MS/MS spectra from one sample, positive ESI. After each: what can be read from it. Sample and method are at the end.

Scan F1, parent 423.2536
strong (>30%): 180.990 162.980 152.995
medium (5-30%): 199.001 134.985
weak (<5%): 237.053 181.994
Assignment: Tentatively dibutyl 2-dibutoxyphosphorylbutanedioate, CCCCOC(=O)CC(C(=O)OCCCC)P(=O)(OCCCC)OCCCC (C20H39O7P, [M+H]+). This scan alone may not settle the call. Confidence 0.57. Retention 7.5 min.
Candidates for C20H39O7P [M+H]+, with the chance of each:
- dibutyl 2-dibutoxyphosphorylbutanedioate, CCCCOC(=O)CC(C(=O)OCCCC)P(=O)(OCCCC)OCCCC (0.57)
- none of these (0.43)
Assigned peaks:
- 237.053 C8H14O6P+
- 180.990 C4H6O6P+
- 162.980 C4H4O5P+
- 152.995 C3H6O5P+
- 134.985 C3H4O4P+

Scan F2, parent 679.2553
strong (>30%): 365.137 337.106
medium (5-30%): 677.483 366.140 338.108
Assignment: Tentative formulas, best first: C40H39O10+ 0.21. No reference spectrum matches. Retention 8.1 min.

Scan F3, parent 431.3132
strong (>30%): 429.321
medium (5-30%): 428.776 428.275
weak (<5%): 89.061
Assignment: Best ion formula, uncertain: C25H44NaO4+. Another ion of the same compound would help confirm this. Much of the strong signal is not assigned to this ion. Retention 7.3 min.

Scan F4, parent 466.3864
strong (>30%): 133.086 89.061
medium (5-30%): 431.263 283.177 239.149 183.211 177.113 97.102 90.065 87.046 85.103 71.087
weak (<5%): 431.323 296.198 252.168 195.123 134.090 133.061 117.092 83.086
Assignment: Small ions: 97.102 C7H13+, 89.061 C4H9O2+. Often a marker: 89.061 (polyethylene glycol unit); isomers are possible. No confident formula. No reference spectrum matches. Retention 7.6 min.

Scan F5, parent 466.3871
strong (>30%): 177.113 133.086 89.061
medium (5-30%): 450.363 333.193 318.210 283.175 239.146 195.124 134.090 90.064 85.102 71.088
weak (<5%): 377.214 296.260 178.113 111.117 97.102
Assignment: Small ions: 89.061 C4H9O2+, 85.102 C6H13+. Often a marker: 89.061 (polyethylene glycol unit); isomers are possible. No confident formula. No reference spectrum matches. Retention 7.4 min.

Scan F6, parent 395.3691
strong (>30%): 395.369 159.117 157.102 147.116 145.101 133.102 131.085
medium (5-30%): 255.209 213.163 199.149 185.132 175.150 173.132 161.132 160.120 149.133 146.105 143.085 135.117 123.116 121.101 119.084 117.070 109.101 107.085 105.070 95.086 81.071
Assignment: Ion C29H47+, likely [M+H-2H2O]+ of C29H50O2; structure open. Confidence 0.90. Retention 7.9 min.
Assigned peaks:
- 395.369 C29H47+ precursor
- 255.209 C19H27+
- 213.163 C16H21+
- 199.149 C15H19+
- 185.132 C14H17+
- 173.132 C13H17+
- 161.132 C12H17+
- 159.117 C12H15+
- 157.102 C12H13+
- 149.133 C11H17+
- 147.116 C11H15+
- 145.101 C11H13+
- 143.085 C11H11+
- 135.117 C10H15+
- 133.102 C10H13+
- 131.085 C10H11+
- 123.116 C9H15+
- 121.101 C9H13+
- 119.084 C9H11+
- 117.070 C9H9+
- 109.101 C8H13+
- 107.085 C8H11+
- 105.070 C8H9+
- 95.086 C7H11+
- 81.071 C6H9+

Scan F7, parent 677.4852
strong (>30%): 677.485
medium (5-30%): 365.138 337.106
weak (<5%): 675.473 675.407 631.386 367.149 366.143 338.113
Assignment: Best ion formula, uncertain: C34H70NaO11+. Another ion of the same compound would help confirm this. Retention 7.8 min.

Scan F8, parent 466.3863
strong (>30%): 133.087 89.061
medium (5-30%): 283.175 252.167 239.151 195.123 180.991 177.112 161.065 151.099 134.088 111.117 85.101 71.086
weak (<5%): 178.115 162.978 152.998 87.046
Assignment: Small ions: 111.117 C8H15+, 85.101 C6H13+, 71.086 C5H11+. No confident formula. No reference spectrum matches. Retention 7.6 min.

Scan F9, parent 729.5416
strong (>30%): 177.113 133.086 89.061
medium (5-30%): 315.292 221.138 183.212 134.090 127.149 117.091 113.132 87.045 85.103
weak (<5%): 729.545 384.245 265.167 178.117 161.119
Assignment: Best ion formula, uncertain: C37H77O13+. Another ion of the same compound would help confirm this. Confidence 0.81. Retention 7.3 min.
Assigned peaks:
- 221.138 C10H21O5+
- 183.212 C13H27+
- 177.113 C8H17O4+
- 133.086 C6H13O3+
- 127.149 C9H19+
- 117.091 C6H13O2+
- 113.132 C8H17+
- 89.061 C4H9O2+
- 87.045 C4H7O2+
- 85.103 C6H13+

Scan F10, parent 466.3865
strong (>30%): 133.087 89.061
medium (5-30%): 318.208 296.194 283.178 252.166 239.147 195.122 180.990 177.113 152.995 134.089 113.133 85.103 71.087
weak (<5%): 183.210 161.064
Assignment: Small ions: 113.133 C8H17+, 89.061 C4H9O2+. Often a marker: 89.061 (polyethylene glycol unit); isomers are possible. No confident formula. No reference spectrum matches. Retention 7.5 min.

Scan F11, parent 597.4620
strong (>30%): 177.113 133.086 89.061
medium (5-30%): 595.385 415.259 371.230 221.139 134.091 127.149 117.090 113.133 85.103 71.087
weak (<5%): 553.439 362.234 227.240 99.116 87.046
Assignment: Ion C31H65O10+, likely [M+H]+ of C31H64O10; structure open. Likely class: Organooxygen compounds. This scan alone may not settle the call. Confidence 0.87. Retention 7.3 min.
Candidates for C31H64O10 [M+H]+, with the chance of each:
- CCCCCCCCCCCCCOCCOCCOCCOCCOCCOCCOCCOCCOCCO (0.21)
- CC(C)CCCCCCCCCCOCCOCCOCCOCCOCCOCCOCCOCCOCCO (0.03)
- CCCCCCCCCCC(C)COCCOCCOCCOCCOCCOCCOCCOCCOCCO (0.03)
- none of these (0.73)
Assigned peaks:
- 371.230 C16H35O9+
- 221.139 C10H21O5+
- 177.113 C8H17O4+
- 133.086 C6H13O3+
- 127.149 C9H19+
- 117.090 C6H13O2+
- 113.133 C8H17+
- 99.116 C7H15+
- 89.061 C4H9O2+
- 87.046 C4H7O2+
- 85.103 C6H13+
- 71.087 C5H11+

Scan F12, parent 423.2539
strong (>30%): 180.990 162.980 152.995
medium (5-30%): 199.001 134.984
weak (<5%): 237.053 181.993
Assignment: Tentatively dibutyl 2-dibutoxyphosphorylbutanedioate, CCCCOC(=O)CC(C(=O)OCCCC)P(=O)(OCCCC)OCCCC (C20H39O7P, [M+H]+). This scan alone may not settle the call. Confidence 0.55. Retention 7.5 min.
Candidates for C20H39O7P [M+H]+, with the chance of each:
- dibutyl 2-dibutoxyphosphorylbutanedioate, CCCCOC(=O)CC(C(=O)OCCCC)P(=O)(OCCCC)OCCCC (0.55)
- none of these (0.45)
Assigned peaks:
- 237.053 C8H14O6P+
- 180.990 C4H6O6P+
- 162.980 C4H4O5P+
- 152.995 C3H6O5P+
- 134.984 C3H4O4P+

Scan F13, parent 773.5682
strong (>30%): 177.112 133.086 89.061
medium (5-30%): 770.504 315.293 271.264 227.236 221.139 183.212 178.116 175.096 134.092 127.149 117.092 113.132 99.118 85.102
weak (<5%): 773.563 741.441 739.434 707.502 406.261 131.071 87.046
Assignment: Small ions: 127.149 C9H19+, 113.132 C8H17+, 99.118 C7H15+, 89.061 C4H9O2+, 85.102 C6H13+. Often a marker: 89.061 (polyethylene glycol unit); isomers are possible. No confident formula. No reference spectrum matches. Retention 7.4 min.

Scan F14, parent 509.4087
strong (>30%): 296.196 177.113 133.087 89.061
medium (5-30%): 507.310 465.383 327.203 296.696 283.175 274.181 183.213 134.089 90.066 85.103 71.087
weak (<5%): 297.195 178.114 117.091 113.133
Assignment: Composition C27H57O8+; not identified further. This scan alone may not settle the call. Much of the strong signal is not assigned to this ion. Retention 7.5 min.

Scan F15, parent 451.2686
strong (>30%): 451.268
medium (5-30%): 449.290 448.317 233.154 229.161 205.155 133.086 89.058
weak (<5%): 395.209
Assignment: Ion C23H40NaO7+, likely [M+Na]+ of C23H40O7; structure open. Another ion of the same compound would help confirm this. Confidence 0.74. Retention 7.8 min.
Assigned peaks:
- 451.268 C23H40NaO7+ precursor
- 233.154 C15H21O2+
- 229.161 C16H21O+
- 205.155 C12H22NaO+
- 133.086 C6H13O3+
- 89.058 C4H9O2+

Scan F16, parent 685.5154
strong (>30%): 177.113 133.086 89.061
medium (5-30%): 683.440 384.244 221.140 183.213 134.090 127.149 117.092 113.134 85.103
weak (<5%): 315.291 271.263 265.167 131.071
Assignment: Tentatively CCCCCCCCCCCCCOCCOCCOCCOCCOCCOCCOCCOCCOCCOCCOCCO or a related isomer (C35H72O12, [M+H]+). Confidence 0.50. Retention 7.3 min.
Candidates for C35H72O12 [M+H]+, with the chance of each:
- CCCCCCCCCCCCCOCCOCCOCCOCCOCCOCCOCCOCCOCCOCCOCCO (0.42)
- CC(C)CCCCCCCCCCOCCOCCOCCOCCOCCOCCOCCOCCOCCOCCOCCO (0.05)
- none of these (0.53)
Assigned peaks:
- 315.291 C19H39O3+
- 271.263 C17H35O2+
- 221.140 C10H21O5+
- 177.113 C8H17O4+
- 133.086 C6H13O3+
- 131.071 C6H11O3+
- 127.149 C9H19+
- 117.092 C6H13O2+
- 113.134 C8H17+
- 89.061 C4H9O2+
- 85.103 C6H13+

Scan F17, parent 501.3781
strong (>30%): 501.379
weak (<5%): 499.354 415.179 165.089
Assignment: Composition C26H54NaO7+; not identified further. Another ion of the same compound would help confirm this. Retention 8.0 min.

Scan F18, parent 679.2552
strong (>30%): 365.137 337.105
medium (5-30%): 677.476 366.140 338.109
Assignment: Tentative formulas, best first: C40H39O10+ 0.17. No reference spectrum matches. Retention 8.2 min.

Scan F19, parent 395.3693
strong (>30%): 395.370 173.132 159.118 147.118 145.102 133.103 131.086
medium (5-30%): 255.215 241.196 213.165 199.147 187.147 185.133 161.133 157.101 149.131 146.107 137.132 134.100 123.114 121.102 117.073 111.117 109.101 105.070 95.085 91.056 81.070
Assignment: Best ion formula, uncertain: C29H47+. Confidence 0.88. Retention 7.8 min.
Candidates, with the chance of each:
- Ikshusterol, CCC(CCC(C)C1CCC2C3C(O)C=C4CC(O)CCC4(C)C3CCC12C)C(C)C as [M+H-2H2O]+ (0.19)
- Stigmast-4-ene-3,6-diol, CCC(CCC(C)C1CCC2C3CC(O)C4=CC(O)CCC4(C)C3CCC12C)C(C)C as [M+H-2H2O]+ (0.04)
- CCC(CCC(C)C1CCC2C3C=CC4=CC=CCC4(C)C3CCC12C)C(C)C as [M+H]+ (0.04)
- none of these (0.73)
Assigned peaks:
- 395.370 C29H47+ precursor
- 241.196 C18H25+
- 213.165 C16H21+
- 199.147 C15H19+
- 187.147 C14H19+
- 185.133 C14H17+
- 173.132 C13H17+
- 161.133 C12H17+
- 159.118 C12H15+
- 157.101 C12H13+
- 149.131 C11H17+
- 147.118 C11H15+
- 145.102 C11H13+
- 137.132 C10H17+
- 131.086 C10H11+
- 121.102 C9H13+
- 111.117 C8H15+
- 109.101 C8H13+
- 105.070 C8H9+
- 95.085 C7H11+
- 81.070 C6H9+

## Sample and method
Organism or sample type: Homo sapiens
Mass spectrometer: maXis
Preparation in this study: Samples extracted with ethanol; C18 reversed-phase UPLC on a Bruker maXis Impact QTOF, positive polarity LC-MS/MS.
Method: C18 RP-UPLC maXis Impact positive mode
Material: skin swab
Clinical group: healthy late preterm infant
